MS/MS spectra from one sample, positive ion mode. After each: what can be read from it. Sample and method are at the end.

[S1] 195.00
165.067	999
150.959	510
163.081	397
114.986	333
Reads as inorganic or metal-containing ion. This scan alone may not settle the call. tR 0.0 min.

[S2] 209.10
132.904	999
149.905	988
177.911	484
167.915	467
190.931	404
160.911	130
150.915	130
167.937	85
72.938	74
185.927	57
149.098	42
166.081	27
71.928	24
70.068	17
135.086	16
Reads as inorganic or metal-containing ion. tR 0.0 min.

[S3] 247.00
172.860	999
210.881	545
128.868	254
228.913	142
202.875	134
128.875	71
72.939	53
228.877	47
Reads as inorganic or metal-containing ion. tR 0.0 min.

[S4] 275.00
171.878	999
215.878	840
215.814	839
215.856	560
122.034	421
Reads as inorganic or metal-containing ion. This scan alone may not settle the call. tR 0.0 min.

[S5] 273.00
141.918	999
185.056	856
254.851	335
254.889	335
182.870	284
Reads as inorganic or metal-containing ion. This scan alone may not settle the call. tR 0.0 min.

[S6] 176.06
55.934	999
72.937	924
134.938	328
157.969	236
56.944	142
Reads as inorganic or metal-containing ion. This scan alone may not settle the call. tR 0.0 min.

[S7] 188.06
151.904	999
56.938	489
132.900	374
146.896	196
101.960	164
Reads as inorganic or metal-containing ion. This scan alone may not settle the call. tR 0.1 min.

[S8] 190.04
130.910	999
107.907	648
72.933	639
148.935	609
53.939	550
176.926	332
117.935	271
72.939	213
Reads as inorganic or metal-containing ion. This scan alone may not settle the call. tR 0.1 min.

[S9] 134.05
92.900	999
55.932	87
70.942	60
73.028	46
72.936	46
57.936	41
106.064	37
Reads as inorganic or metal-containing ion. tR 0.1 min.

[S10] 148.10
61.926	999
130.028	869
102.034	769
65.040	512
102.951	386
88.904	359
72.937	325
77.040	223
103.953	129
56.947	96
Reads as inorganic or metal-containing ion. This scan alone may not settle the call. tR 0.1 min.

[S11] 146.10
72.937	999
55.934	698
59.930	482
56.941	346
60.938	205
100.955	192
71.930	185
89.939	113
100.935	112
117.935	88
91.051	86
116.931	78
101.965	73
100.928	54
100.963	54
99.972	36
Reads as inorganic or metal-containing ion. tR 0.1 min.

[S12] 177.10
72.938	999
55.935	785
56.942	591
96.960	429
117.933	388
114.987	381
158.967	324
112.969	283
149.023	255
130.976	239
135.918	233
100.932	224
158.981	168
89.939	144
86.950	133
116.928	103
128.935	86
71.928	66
Reads as inorganic or metal-containing ion. tR 0.1 min.

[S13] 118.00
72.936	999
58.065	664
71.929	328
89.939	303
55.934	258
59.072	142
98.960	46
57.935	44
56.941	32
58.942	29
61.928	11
Reads as inorganic or metal-containing ion. tR 0.1 min.

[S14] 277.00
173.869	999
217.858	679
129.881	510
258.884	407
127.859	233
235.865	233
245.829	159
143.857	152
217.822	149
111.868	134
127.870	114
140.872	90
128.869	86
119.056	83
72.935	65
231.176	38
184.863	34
Reads as inorganic or metal-containing ion. tR 0.1 min.

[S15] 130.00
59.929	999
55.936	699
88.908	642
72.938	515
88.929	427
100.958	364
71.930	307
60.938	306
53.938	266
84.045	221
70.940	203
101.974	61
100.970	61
Reads as inorganic or metal-containing ion. tR 0.1 min.

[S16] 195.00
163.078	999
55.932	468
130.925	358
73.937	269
Reads as inorganic or metal-containing ion. This scan alone may not settle the call. tR 0.1 min.

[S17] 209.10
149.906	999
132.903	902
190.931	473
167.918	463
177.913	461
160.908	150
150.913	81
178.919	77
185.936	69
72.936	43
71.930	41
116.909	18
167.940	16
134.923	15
Reads as inorganic or metal-containing ion. tR 0.1 min.

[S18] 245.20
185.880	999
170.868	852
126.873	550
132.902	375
Reads as inorganic or metal-containing ion. This scan alone may not settle the call. tR 0.1 min.

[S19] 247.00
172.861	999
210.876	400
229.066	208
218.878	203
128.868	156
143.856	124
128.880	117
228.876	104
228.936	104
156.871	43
Reads as inorganic or metal-containing ion. tR 0.1 min.

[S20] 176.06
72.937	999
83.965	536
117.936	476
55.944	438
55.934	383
Reads as inorganic or metal-containing ion. This scan alone may not settle the call. tR 0.1 min.

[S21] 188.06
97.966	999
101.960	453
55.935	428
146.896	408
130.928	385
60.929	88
Reads as inorganic or metal-containing ion. This scan alone may not settle the call. tR 0.1 min.

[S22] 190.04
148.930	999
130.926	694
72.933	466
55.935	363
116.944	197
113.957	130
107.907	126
Reads as inorganic or metal-containing ion. This scan alone may not settle the call. tR 0.1 min.

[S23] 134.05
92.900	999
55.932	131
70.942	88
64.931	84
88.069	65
Reads as inorganic or metal-containing ion. This scan alone may not settle the call. tR 0.1 min.

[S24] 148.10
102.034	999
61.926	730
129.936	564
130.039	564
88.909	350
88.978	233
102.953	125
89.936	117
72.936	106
Reads as inorganic or metal-containing ion. This scan alone may not settle the call. The spectrum may be mixed. tR 0.1 min.

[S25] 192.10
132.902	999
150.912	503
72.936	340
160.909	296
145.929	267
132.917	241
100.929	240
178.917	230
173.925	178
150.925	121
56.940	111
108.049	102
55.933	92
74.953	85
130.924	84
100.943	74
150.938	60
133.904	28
Reads as inorganic or metal-containing ion. tR 0.1 min.

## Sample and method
Acquired on: ABI Sciex 5600 TripleTOF
Run type: standard
Sample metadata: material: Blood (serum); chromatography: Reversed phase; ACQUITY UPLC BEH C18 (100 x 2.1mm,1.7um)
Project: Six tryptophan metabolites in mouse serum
